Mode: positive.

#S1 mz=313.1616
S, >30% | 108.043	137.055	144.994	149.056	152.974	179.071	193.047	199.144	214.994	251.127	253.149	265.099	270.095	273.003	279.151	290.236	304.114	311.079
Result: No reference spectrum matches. Formula: undetermined. Observed at 4.9 min.

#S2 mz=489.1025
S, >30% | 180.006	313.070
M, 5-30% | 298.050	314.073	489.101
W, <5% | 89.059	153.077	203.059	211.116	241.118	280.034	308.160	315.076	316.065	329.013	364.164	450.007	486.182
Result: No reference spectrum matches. Formula candidates: C15H25N2O14S+, score 0.10. Losses from the precursor: C6H8O6 to 313.070. Observed at 4.9 min.

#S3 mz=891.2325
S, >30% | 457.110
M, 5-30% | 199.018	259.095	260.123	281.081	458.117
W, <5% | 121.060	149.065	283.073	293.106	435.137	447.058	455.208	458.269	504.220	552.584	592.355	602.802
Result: Ion formula probably C42H44NaO20+. Estimated probability 0.83. Observed at 4.8 min.
Peaks: 283.073 C18H12NaO2+

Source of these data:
Sample origin: Mus musculus
Acquired on: Bruker impact HD (Q-TOF)
Material: urine
Time: embryonic day 17.5
Study: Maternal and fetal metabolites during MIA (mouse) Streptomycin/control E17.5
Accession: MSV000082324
